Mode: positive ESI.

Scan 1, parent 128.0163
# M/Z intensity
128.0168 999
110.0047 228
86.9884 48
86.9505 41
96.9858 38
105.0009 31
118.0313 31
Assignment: Neutral losses: H2O to 110.0047. Ion C5H6NOS+, likely [M+H]+ of C5H5NOS; structure open. A better scan would help confirm this. Observed at 0.2 min.
Ranked candidates for C5H5NOS [M+H]+: 0.29 Pyrithione, On1ccccc1=S | 0.05 5-sulfanyl-1H-pyridin-2-one, O=c1ccc(S)c[nH]1 | 0.66 other

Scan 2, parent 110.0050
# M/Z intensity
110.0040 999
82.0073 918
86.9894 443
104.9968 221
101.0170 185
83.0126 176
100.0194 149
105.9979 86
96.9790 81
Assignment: Tentative composition C5H4NS+. Another ion of the same compound would help confirm this. Observed at 0.2 min.

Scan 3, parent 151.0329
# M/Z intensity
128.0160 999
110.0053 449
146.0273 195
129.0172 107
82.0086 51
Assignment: Probably not a sample metabolite as such: magnesium adduct ion, MgC5H7N2O2+. Observed at 0.2 min.

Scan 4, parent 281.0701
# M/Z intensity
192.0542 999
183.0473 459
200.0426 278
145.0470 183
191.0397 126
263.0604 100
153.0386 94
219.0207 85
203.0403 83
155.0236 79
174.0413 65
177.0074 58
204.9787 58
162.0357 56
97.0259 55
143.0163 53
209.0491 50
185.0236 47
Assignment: Probably not a sample metabolite as such: calcium adduct ion, CaC12H17O5+. Observed at 0.2 min.

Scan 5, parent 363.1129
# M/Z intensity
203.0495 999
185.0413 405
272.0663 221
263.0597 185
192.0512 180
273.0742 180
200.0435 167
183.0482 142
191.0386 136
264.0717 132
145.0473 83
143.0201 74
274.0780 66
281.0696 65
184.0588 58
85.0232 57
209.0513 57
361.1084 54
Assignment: Neutral losses: C6H12O6 to 183.0482. Candidate ion formulas, none certain: C16H19N4O4S+ (89% of fragment height). Observed at 0.2 min.

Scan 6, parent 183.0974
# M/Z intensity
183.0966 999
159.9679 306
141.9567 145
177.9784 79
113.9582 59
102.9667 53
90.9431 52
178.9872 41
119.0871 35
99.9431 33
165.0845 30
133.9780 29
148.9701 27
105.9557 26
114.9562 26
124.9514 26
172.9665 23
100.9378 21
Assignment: Reads as inorganic or metal-containing ion. Observed at 1.5 min.

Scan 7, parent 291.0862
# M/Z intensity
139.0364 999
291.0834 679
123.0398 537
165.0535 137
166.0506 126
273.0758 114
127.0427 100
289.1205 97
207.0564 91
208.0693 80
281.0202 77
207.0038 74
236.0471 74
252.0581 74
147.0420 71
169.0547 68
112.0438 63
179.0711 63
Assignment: Neutral losses: H2O to 273.0758. Ion formula C15H15O6+; adduct and structure open. A better scan would help confirm this. Some main peaks are unassigned, so the spectrum may be mixed. Observed at 2.1 min.

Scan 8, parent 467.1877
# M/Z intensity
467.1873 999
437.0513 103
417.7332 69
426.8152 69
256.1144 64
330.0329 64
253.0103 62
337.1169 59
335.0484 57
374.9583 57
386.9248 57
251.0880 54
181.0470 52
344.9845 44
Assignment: Tentative composition C21H32NaO10+. Another ion of the same compound would help confirm this. Observed at 2.2 min.

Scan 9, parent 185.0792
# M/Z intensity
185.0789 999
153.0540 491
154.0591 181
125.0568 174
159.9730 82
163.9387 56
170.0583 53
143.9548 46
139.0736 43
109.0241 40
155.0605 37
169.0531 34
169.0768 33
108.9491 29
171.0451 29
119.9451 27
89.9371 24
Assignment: Neutral losses: C2H4O2 to 125.0568. Likely 3,4,5-Trimethoxyphenol, COc1cc(O)cc(OC)c1OC or a close isomer (C9H12O4, [M+H]+). Class: Phenols. Observed at 2.2 min.
Ranked candidates for C9H12O4 [M+H]+: 0.33 3,4,5-Trimethoxyphenol, COc1cc(O)cc(OC)c1OC | 0.15 2,4,5-trimethoxyphenol, COc1cc(OC)c(OC)cc1O | 0.04 2,3,5-trimethoxyphenol, COc1cc(O)c(OC)c(OC)c1 | 0.04 2,4,6-Trimethoxyphenol, COc1cc(OC)c(O)c(OC)c1 | 0.44 other

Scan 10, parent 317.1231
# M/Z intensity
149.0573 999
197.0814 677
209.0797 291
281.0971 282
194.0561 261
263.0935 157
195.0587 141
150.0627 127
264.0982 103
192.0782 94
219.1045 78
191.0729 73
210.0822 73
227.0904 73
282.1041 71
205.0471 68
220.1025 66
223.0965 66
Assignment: Tentative composition C14H21O8+. A better scan would help confirm this. Observed at 2.3 min.

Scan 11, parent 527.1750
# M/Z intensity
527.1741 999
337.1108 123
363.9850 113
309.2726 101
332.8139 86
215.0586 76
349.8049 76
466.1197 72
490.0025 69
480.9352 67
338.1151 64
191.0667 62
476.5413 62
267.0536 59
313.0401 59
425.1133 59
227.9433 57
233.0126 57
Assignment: Tentative composition C24H31O13+. A better scan would help confirm this. Observed at 2.4 min.

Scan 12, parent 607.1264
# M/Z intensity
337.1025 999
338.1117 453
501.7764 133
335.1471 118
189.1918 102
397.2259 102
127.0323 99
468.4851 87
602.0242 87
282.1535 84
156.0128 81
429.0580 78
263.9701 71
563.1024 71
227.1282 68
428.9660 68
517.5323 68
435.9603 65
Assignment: Unassigned. Observed at 2.4 min.

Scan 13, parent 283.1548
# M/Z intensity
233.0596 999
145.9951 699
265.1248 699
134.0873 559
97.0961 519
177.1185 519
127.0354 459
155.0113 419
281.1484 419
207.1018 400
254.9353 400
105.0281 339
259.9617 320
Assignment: Tentative composition C15H23O5+. A better scan would help confirm this. Observed at 2.5 min.

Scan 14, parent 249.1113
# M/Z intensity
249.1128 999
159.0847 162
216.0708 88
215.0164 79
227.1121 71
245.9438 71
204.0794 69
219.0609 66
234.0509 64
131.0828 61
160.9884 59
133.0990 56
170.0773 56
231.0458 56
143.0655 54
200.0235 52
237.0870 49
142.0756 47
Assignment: Ion formula C14H17O4+; adduct and structure open. A better scan would help confirm this. Observed at 2.5 min.

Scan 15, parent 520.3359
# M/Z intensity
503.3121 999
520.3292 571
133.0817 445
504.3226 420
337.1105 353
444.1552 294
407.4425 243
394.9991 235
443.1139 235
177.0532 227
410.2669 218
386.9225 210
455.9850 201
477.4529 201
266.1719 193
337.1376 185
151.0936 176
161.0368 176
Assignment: Tentative composition C22H50NO12+. A better scan would help confirm this. Some main peaks are unassigned, so the spectrum may be mixed. Observed at 2.6 min.

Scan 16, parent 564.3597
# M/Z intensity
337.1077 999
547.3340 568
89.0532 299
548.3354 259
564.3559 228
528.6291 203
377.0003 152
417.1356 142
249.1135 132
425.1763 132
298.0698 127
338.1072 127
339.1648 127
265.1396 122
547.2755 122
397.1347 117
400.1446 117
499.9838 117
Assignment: Neutral losses: NH3 to 547.3340. Ion formula C24H54NO13+; adduct and structure open. A better scan would help confirm this. Some main peaks are unassigned, so the spectrum may be mixed. Observed at 2.6 min.

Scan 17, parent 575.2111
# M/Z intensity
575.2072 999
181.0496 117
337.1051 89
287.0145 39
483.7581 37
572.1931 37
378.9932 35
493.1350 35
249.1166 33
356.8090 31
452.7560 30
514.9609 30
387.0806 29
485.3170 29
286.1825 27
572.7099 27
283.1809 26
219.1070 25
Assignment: Tentative composition C27H36NaO12+. A better scan would help confirm this. Observed at 2.6 min.

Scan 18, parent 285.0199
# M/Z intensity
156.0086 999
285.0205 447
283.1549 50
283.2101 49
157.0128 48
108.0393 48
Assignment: [M+H]+ of C10H9ClN4O2S; best candidate, uncertain: Sulfachloropyridazine, Nc1ccc(S(=O)(=O)Nc2ccc(Cl)nn2)cc1. Class: Benzene and substituted derivatives. A better scan would help confirm this. Observed at 2.6 min.
Ranked candidates for C10H9ClN4O2S [M+H]+: 0.54 Sulfachloropyridazine, Nc1ccc(S(=O)(=O)Nc2ccc(Cl)nn2)cc1 | 0.31 Sulfaclozine, Nc1ccc(S(=O)(=O)Nc2cncc(Cl)n2)cc1 | 0.03 sulfachlorpyrazine, Nc1ccc(S(=O)(=O)Nc2cnc(Cl)cn2)cc1 | 0.12 other

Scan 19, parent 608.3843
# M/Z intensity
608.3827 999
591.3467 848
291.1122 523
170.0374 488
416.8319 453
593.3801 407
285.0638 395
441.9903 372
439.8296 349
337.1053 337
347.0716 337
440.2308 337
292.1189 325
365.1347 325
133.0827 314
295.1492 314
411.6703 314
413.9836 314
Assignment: Tentative composition C26H58NO14+. A better scan would help confirm this. Some main peaks are unassigned, so the spectrum may be mixed. Observed at 2.6 min.

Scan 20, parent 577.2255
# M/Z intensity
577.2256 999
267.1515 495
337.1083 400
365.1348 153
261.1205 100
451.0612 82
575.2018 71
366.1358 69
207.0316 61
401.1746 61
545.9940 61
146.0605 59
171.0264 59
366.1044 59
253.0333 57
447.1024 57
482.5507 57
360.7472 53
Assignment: Ion formula C27H38NaO12+; adduct and structure open. Another ion of the same compound would help confirm this. Observed at 2.7 min.

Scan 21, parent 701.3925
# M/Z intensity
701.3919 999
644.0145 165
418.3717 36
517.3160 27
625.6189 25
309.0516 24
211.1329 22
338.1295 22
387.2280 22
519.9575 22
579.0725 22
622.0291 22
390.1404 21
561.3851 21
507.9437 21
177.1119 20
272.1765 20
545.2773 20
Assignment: Tentative composition C30H62NaO16+. Another ion of the same compound would help confirm this. Observed at 2.7 min.

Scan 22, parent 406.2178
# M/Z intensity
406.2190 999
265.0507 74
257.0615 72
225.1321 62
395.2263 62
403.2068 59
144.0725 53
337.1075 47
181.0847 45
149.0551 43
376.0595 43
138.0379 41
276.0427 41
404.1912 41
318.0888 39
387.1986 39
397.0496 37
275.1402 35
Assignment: Tentative composition C22H32NO6+. Another ion of the same compound would help confirm this. Observed at 2.8 min.

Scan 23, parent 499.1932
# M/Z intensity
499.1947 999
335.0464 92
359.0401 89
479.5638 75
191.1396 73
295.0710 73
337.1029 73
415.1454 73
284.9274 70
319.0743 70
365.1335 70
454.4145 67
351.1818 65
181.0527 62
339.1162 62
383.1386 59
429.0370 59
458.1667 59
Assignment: Tentative composition C25H32NaO9+. Another ion of the same compound would help confirm this. Observed at 2.8 min.

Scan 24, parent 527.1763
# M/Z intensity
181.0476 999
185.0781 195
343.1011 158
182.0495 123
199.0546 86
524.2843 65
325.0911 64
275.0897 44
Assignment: Main product ions: 343.1011 C15H19O9+, 325.0911 C15H17O8+, 275.0897 C15H15O5+, 185.0781 C9H13O4+, 181.0476 C9H9O4+. [M+H]+ of C24H30O13; a weak lead is COc1cc(C(=O)OCC2OC(Oc3cc(OC)c(OC)c(OC)c3)C(O)C(O)C2O)cc(OC)c1O or something close to it. Class: Tannins. Observed at 2.9 min.
Ranked candidates for C24H30O13 [M+H]+: 0.12 COc1cc(C(=O)OCC2OC(Oc3cc(OC)c(OC)c(OC)c3)C(O)C(O)C2O)cc(OC)c1O | 0.04 COc1cc(OC)c(OC2OC(COC(=O)c3cc(OC)c(O)c(OC)c3)C(O)C(O)C2O)c(OC)c1 (in silico) | 0.84 other

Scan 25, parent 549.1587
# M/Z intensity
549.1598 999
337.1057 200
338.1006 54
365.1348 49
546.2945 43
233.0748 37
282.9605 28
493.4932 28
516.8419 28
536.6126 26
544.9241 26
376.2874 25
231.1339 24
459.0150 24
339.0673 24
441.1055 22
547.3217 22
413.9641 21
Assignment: Ion C24H30NaO13+, likely [M+Na]+ of C24H30O13; structure open. Another ion of the same compound would help confirm this. Observed at 2.9 min.

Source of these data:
Organism: Homo sapiens
Mass spectrometer: maXis
Study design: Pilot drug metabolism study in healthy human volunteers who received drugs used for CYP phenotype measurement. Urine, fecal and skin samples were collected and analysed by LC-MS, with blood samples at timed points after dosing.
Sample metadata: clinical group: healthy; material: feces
Dataset: DrugMetabolism
Repository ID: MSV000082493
